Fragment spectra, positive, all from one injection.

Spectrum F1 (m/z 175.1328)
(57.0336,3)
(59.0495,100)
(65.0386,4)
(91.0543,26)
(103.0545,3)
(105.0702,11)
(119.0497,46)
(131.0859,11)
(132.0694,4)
Small ions: 59.0495 C3H7O+. Formula: undetermined. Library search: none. It comes off at 254 s.

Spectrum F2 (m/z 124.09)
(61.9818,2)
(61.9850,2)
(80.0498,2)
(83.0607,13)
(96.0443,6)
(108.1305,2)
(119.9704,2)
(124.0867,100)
Formula: undetermined. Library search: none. It comes off at 266 s.

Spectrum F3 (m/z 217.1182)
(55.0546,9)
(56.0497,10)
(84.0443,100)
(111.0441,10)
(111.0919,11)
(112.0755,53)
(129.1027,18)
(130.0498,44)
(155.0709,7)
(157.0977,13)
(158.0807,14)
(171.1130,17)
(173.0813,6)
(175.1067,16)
Small ions: 173.0813 C8H13O4+, 171.1130 C8H15N2O2+, 158.0807 C7H12NO3+, 157.0977 C7H13N2O2+, 130.0498 C5H8NO3+, 129.1027 C6H13N2O+, 112.0755 C6H10NO+, 111.0919 C6H11N2+, 111.0441 C6H7O2+, 84.0443 C4H6NO+, 56.0497 C3H6N+, 55.0546 C4H7+. Commonly read as 84.0443 (glutamate or glutamine fragment), though other structures fit. Formula: undetermined. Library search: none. It comes off at 267 s.

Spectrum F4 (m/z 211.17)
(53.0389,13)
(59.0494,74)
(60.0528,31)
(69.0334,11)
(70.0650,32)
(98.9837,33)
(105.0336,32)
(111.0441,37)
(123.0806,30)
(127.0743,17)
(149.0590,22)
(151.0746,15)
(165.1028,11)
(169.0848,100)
Small ions: 123.0806 C8H11O+, 111.0441 C6H7O2+, 69.0334 C4H5O+, 59.0494 C3H7O+, 53.0389 C4H5+. Formula: undetermined. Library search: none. It comes off at 267 s.

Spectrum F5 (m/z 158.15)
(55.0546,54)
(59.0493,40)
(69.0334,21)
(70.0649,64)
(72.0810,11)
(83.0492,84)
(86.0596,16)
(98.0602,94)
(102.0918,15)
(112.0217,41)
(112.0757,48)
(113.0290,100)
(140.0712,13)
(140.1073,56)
Formula: undetermined. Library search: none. It comes off at 321 s.

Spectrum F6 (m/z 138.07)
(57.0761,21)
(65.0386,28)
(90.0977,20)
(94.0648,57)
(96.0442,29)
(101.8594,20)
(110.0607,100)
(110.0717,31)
Formula: undetermined. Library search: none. It comes off at 403 s.

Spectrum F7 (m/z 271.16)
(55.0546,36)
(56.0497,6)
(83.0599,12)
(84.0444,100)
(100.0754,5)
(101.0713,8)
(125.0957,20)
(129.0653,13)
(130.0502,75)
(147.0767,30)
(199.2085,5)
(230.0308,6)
Small ions: 101.0713 C4H9N2O+, 100.0754 C5H10NO+, 84.0444 C4H6NO+, 83.0599 C4H7N2+, 56.0497 C3H6N+, 55.0546 C4H7+. Commonly read as 84.0444 (glutamate or glutamine fragment), though other structures fit. Formula: undetermined. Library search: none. It comes off at 403 s.

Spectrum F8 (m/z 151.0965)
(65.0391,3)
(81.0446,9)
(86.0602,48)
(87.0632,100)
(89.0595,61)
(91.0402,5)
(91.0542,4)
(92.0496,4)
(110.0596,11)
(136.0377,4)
Small ions: 89.0595 C4H9O2+, 86.0602 C4H8NO+, 81.0446 C4H5N2+. Commonly read as 89.0595 (polyethylene glycol unit), though other structures fit. Formula: undetermined. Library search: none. It comes off at 428 s.

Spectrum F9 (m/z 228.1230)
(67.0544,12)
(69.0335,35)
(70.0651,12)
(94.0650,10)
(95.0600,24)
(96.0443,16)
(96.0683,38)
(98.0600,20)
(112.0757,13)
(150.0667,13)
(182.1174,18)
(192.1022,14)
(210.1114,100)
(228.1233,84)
Small ions: 112.0757 C6H10NO+, 98.0600 C5H8NO+, 96.0443 C5H6NO+, 95.0600 C5H7N2+, 94.0650 C6H8N+, 70.0651 C4H8N+, 69.0335 C4H5O+, 67.0544 C5H7+. Formula: undetermined. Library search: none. It comes off at 429 s.

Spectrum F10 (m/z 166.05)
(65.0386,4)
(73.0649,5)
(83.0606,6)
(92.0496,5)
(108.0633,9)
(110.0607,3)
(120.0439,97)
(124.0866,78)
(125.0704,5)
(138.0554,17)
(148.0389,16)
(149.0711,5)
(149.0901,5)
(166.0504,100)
Small ions: 148.0389 C8H6NO2+, 138.0554 C7H8NO2+, 92.0496 C6H6N+. Formula: undetermined. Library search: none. It comes off at 444 s.

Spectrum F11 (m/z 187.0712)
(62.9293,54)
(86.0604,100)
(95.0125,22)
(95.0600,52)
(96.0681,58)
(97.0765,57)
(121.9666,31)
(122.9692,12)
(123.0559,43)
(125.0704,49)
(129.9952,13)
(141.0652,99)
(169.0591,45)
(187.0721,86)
Small ions: 97.0765 C5H9N2+, 95.0600 C5H7N2+, 95.0125 C5H3O2+, 86.0604 C4H8NO+. Formula: undetermined. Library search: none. It comes off at 446 s.

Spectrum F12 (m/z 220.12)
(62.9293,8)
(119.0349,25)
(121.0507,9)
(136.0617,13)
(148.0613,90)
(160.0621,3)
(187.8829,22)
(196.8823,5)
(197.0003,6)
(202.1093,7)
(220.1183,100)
Small ions: 148.0613 C6H6N5+, 136.0617 C5H6N5+, 121.0507 C5H5N4+, 119.0349 C5H3N4+. Formula: undetermined. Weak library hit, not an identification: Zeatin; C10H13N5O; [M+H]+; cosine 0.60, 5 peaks. It comes off at 543 s.

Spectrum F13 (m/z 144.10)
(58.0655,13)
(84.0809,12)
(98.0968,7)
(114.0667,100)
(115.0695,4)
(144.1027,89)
Small ions: 114.0667 C4H8N3O+. Formula: undetermined. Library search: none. It comes off at 546 s.

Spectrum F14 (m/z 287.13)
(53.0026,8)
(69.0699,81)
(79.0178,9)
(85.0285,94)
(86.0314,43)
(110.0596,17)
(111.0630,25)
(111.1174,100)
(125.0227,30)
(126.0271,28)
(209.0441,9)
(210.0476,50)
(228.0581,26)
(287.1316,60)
Small ions: 85.0285 C4H5O2+, 79.0178 C5H3O+, 69.0699 C5H9+. Formula: undetermined. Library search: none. It comes off at 548 s.

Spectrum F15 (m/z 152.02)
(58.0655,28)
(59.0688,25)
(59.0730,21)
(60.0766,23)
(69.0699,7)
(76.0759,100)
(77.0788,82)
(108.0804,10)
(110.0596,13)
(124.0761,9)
Formula: undetermined. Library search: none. It comes off at 558 s.

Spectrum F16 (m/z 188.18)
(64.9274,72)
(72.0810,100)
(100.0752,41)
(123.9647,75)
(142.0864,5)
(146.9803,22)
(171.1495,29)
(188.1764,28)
Formula: undetermined. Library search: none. It comes off at 565 s.

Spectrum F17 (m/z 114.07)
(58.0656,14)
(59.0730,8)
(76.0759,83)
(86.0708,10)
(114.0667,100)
Formula: undetermined. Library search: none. It comes off at 566 s.

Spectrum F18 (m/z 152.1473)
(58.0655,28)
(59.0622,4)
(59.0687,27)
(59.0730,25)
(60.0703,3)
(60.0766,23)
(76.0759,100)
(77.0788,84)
The ion is C6H19N2O2+. What was isolated is the M+1 isotope of that ion. It comes off at 570 s.

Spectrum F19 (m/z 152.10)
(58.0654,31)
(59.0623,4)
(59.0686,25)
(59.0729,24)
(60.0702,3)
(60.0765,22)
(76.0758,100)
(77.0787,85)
Formula: undetermined. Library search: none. It comes off at 577 s.

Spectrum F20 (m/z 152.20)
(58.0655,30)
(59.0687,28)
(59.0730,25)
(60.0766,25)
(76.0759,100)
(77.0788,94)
Formula: undetermined. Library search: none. It comes off at 580 s.

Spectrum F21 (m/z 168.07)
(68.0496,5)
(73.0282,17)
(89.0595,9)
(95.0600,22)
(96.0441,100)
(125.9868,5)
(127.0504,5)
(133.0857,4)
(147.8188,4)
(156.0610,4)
Small ions: 95.0600 C5H7N2+, 89.0595 C4H9O2+. Formula: undetermined. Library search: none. It comes off at 585 s.

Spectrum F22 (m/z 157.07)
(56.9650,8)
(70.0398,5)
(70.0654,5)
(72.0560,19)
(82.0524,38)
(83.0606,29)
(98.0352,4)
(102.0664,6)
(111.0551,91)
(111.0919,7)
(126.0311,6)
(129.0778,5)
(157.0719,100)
Small ions: 111.0551 C5H7N2O+, 102.0664 C3H8N3O+, 72.0560 C2H6N3+, 70.0398 C2H4N3+. Formula: undetermined. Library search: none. It comes off at 586 s.

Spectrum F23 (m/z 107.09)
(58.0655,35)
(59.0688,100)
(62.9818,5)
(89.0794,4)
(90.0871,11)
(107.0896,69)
Best ion formula, uncertain: C4H12NO2+. What was isolated is the M+1 isotope of that ion. It comes off at 590 s.

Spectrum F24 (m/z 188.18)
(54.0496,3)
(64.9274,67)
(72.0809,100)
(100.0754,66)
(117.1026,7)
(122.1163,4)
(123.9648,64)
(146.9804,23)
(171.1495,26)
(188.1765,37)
Formula: undetermined. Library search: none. It comes off at 593 s.

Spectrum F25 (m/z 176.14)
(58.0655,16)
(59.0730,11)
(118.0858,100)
Small ions: 118.0858 C5H12NO2+, 58.0655 C3H8N+. Formula: undetermined. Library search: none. It comes off at 600 s.

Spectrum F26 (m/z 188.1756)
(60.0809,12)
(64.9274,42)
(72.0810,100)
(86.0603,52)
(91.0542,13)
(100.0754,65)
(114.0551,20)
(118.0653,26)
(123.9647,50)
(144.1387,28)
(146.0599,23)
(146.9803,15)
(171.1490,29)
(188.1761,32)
Small ions: 171.1490 C9H19N2O+, 144.1387 C8H18NO+, 100.0754 C5H10NO+, 86.0603 C4H8NO+, 72.0810 C4H10N+, 60.0809 C3H10N+. Formula: undetermined. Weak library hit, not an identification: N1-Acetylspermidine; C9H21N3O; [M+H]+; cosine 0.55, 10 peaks. It comes off at 625 s.

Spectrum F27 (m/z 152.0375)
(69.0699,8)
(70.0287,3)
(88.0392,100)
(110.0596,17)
Small ions: 88.0392 C3H6NO2+. Formula: undetermined. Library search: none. It comes off at 629 s.

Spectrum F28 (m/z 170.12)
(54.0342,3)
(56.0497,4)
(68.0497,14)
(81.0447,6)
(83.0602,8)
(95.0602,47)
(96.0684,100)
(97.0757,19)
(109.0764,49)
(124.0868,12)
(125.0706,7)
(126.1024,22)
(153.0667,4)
Formula: undetermined. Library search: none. It comes off at 655 s.

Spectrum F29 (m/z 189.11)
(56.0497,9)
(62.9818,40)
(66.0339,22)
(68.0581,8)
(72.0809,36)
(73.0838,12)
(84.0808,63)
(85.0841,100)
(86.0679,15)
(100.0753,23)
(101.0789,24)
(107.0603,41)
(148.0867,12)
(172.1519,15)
Small ions: 107.0603 C6H7N2+, 84.0808 C5H10N+, 72.0809 C4H10N+, 66.0339 C4H4N+, 56.0497 C3H6N+. Commonly read as 84.0808 (lysine or pipecolate immonium), though other structures fit. Formula: undetermined. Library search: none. It comes off at 706 s.

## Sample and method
Sample origin: Homo sapiens
Instrument: Q Exactive
Run details: extract: chloroform/methanol/water (1:3:1); method: pHILIC, Q Exactive, positive mode MS/MS; material: urine; smoking: ExSmoker; clinical group: resistant hypertension patients
Project: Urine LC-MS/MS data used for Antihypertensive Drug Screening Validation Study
